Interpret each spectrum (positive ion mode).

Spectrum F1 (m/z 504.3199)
picco 85.1014 int. 16 C6H13+
picco 89.0599 int. 100 C4H9O2+
picco 95.0856 int. 3
picco 97.1014 int. 4 C7H13+
picco 111.1170 int. 3
picco 119.0858 int. 3
picco 133.0861 int. 59 C6H13O3+
picco 151.0968 int. 4 C6H15O4+
picco 177.1125 int. 12 C8H17O4+
picco 239.1492 int. 26 C10H23O6+
picco 257.2480 int. 9 C16H33O2+
picco 301.2743 int. 4
picco 407.3374 int. 99 C22H47O6+ (loss of H3NO3S)
picco 424.3629 int. 3
ID: Likely C12-alkyl-5-ethoxy-sulfate, CCCCCCCCCCCCOCCOCCOCCOCCOCCOS(=O)(=O)O or a close isomer (C22H46O9S, [M+NH4]+). Likely class: Organic sulfuric acids and derivatives. (p = 0.74). Elutes at 9.1 min.
Ranked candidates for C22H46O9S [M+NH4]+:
  C12-alkyl-5-ethoxy-sulfate, CCCCCCCCCCCCOCCOCCOCCOCCOCCOS(=O)(=O)O, p=0.74
  none of these, p=0.26

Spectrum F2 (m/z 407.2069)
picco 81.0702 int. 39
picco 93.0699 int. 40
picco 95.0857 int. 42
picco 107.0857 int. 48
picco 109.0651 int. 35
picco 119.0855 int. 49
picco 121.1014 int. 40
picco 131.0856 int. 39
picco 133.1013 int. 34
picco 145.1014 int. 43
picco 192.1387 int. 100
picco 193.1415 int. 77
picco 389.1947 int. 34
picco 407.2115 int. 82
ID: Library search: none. No formula scored well. Low-mass fragments fit 145.1014 C11H13+, 133.1013 C10H13+, 131.0856 C10H11+, 121.1014 C9H13+, 119.0855 C9H11+, 109.0651 C7H9O+, 107.0857 C8H11+, 95.0857 C7H11+, 93.0699 C7H9+, 81.0702 C6H9+. Elutes at 7.9 min.

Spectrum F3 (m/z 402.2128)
picco 289.1086 int. 39
picco 289.1447 int. 44 C17H21O4+
picco 303.1604 int. 55 C18H23O4+ (loss of CH9NO4)
picco 307.1190 int. 54 C16H19O6+ (loss of C3H13NO2)
picco 321.1346 int. 71 C17H21O6+ (loss of C2H11NO2)
picco 321.1712 int. 56 C18H25O5+ (loss of CH7NO3)
picco 331.1555 int. 52 C19H23O5+ (loss of H9NO3)
picco 335.1137 int. 37
picco 335.1507 int. 42
picco 339.1454 int. 63 C17H23O7+ (loss of C2H9NO)
picco 349.1288 int. 46
picco 349.1662 int. 97 C19H25O6+ (loss of 2 H2O + NH3)
picco 367.1395 int. 100
picco 367.1773 int. 88
ID: C19H32NO8+; most likely C19H28O8 as [M+NH4]+. No structure assigned. (p = 0.97). Elutes at 5.9 min.

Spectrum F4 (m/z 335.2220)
picco 95.0856 int. 66 C7H11+
picco 107.0857 int. 80 C8H11+
picco 119.0856 int. 72 C9H11+
picco 133.1013 int. 70 C10H13+
picco 145.1013 int. 91 C11H13+
picco 157.1014 int. 73 C12H13+
picco 159.1171 int. 72 C12H15+
picco 171.1169 int. 71 C13H15+
picco 185.1327 int. 83 C14H17+
picco 257.1541 int. 65 C17H21O2+ (loss of C3H10O2)
picco 299.2010 int. 87 C20H27O2+ (loss of 2 H2O)
picco 317.1387 int. 64
picco 317.1753 int. 100
picco 317.2120 int. 76 C20H29O3+ (loss of H2O)
ID: C20H31O4+; most likely C20H30O4 as [M+H]+. No structure assigned. (p = 0.83). Elutes at 6.6 min.

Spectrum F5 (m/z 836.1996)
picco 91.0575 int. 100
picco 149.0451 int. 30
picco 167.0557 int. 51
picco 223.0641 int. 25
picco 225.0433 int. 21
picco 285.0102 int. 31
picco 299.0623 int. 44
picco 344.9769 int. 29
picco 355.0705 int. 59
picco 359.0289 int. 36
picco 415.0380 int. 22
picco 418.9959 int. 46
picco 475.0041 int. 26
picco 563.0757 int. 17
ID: Reads as siloxane background ion. (p = 0.95). Elutes at 12.7 min.

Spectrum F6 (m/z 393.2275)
picco 105.0700 int. 94 C8H9+
picco 107.0857 int. 71 C8H11+
picco 119.0857 int. 78 C9H11+
picco 131.0858 int. 70 C10H11+
picco 133.1013 int. 60 C10H13+
picco 145.1014 int. 87 C11H13+
picco 157.1015 int. 66 C12H13+
picco 171.1171 int. 74 C13H15+
picco 189.1277 int. 66 C13H17O+
picco 217.1229 int. 100 C14H17O2+
picco 243.1384 int. 85 C16H19O2+
picco 245.1540 int. 74 C16H21O2+
picco 297.1850 int. 93 C20H25O2+ (loss of C2H8O4)
picco 315.1973 int. 58
ID: C22H33O6+; most likely C22H32O6 as [M+H]+. No structure assigned. (p = 0.85). Elutes at 9.0 min.

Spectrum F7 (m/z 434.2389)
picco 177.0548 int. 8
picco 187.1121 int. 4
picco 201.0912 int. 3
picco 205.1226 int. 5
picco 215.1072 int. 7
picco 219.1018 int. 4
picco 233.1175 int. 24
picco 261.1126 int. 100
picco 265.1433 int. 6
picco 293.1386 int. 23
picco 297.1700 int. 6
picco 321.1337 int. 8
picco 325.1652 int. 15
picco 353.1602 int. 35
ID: Ion formula probably C20H36NO9+. Much of the strong signal is not assigned to this ion. Elutes at 9.3 min.

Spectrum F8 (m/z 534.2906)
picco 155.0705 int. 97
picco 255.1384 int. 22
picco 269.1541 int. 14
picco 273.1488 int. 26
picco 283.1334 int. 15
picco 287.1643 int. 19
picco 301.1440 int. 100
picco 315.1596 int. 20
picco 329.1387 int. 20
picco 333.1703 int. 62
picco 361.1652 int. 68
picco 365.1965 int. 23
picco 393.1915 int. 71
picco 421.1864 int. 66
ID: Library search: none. No formula scored well. Low-mass fragments fit 155.0705 C8H11O3+. Elutes at 9.9 min.

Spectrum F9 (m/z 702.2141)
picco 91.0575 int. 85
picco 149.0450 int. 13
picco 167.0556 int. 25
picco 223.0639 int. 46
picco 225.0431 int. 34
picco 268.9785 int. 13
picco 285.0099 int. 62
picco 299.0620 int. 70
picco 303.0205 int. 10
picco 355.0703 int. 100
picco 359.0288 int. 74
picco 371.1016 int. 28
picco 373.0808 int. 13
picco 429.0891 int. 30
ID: Reads as siloxane background ion. (p = 0.95). Elutes at 12.0 min.

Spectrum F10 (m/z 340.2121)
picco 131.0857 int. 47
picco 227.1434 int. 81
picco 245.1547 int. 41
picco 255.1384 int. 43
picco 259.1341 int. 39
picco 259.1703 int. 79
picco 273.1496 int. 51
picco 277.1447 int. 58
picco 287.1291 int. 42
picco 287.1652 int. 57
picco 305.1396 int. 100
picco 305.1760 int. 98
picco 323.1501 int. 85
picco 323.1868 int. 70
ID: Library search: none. No formula scored well. Precursor loses H2O + NH3 to 305.1760. Low-mass fragments fit 131.0857 C10H11+. Elutes at 7.2 min.

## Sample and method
Source given for the study: environmental samples
MS platform: Q Exactive
Study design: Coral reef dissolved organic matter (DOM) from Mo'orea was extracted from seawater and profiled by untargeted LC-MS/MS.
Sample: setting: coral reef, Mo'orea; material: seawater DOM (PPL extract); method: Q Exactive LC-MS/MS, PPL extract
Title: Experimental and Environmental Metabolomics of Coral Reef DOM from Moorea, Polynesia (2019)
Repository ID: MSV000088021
